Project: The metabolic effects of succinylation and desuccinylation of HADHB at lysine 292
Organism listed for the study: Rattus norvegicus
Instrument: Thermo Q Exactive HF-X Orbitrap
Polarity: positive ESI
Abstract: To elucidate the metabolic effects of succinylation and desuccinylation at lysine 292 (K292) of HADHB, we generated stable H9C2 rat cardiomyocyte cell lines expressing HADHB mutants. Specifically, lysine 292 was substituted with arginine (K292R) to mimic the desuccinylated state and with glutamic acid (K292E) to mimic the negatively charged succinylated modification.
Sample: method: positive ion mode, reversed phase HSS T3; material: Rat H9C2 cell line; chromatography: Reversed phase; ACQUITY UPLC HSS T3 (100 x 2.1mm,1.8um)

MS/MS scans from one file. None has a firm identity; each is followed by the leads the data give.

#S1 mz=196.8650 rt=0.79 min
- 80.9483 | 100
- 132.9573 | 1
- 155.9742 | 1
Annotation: Likely inorganic or metal-containing ion. This scan alone may not settle the call. Estimated probability 0.78.

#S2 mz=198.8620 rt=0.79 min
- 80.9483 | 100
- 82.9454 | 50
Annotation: Likely inorganic or metal-containing ion. Estimated probability 0.80.

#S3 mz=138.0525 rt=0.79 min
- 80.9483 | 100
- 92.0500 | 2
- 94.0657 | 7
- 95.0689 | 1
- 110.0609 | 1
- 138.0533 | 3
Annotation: Ion formula C5H9NNaO2+; adduct and structure open. Another ion of the same compound would help confirm this. Some main peaks are unassigned, so the spectrum may be mixed.

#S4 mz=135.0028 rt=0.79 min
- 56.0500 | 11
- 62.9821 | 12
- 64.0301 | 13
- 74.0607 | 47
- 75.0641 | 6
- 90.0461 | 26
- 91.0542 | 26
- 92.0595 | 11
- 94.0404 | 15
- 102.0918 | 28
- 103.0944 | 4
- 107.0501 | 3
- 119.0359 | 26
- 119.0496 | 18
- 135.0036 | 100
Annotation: Not annotated.

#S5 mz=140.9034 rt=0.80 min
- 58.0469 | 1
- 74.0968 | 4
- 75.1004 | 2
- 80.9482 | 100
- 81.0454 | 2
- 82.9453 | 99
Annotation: Likely inorganic or metal-containing ion. Estimated probability 0.80.

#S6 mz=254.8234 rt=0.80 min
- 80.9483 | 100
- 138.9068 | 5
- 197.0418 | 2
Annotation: Reads as salt cluster ion (Cl4Na5+). Estimated probability 0.97.

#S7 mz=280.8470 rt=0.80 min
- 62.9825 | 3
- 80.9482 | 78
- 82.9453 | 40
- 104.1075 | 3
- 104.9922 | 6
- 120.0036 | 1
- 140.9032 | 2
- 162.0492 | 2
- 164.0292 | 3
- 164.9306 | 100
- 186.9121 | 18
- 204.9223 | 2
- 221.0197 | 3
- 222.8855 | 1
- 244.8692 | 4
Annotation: Likely inorganic or metal-containing ion. This scan alone may not settle the call. Estimated probability 0.78.

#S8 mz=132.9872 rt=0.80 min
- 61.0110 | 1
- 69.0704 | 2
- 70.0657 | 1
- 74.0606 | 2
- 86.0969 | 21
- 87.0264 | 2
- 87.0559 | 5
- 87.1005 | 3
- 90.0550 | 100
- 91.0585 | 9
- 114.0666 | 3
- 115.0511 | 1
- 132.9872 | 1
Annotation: Unassigned.

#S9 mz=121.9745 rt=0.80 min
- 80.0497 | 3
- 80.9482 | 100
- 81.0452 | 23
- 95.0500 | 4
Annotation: Likely inorganic or metal-containing ion. Estimated probability 0.80.

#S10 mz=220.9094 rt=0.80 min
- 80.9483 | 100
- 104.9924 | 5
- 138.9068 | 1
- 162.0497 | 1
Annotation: Reads as salt cluster ion (C2H3O2Cl2Na4+). Estimated probability 0.97.

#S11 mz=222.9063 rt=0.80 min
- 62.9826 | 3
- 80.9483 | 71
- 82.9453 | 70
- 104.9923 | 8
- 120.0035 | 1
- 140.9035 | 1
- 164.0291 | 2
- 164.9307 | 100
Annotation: Likely inorganic or metal-containing ion. Estimated probability 0.80.

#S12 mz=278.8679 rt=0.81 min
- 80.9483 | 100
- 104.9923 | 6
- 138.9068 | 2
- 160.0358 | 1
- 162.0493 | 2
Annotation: Likely inorganic or metal-containing ion. Estimated probability 0.80.

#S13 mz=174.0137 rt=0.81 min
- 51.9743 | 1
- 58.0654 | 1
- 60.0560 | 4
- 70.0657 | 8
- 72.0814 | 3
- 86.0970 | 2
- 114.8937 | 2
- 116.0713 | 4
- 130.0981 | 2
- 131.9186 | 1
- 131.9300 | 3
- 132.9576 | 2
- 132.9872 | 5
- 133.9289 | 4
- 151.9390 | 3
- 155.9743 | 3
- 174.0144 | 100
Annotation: No annotation.

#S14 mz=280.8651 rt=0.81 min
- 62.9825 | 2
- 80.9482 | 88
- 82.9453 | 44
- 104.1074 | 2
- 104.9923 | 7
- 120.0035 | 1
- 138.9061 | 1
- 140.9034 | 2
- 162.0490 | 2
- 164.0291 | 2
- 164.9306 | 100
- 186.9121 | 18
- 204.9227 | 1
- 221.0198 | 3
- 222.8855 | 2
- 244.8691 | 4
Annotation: Likely inorganic or metal-containing ion. Estimated probability 0.80.

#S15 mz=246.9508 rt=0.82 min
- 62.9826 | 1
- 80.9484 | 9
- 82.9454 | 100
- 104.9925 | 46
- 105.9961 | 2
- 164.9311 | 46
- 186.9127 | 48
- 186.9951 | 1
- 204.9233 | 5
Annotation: Likely inorganic or metal-containing ion. Estimated probability 0.80.
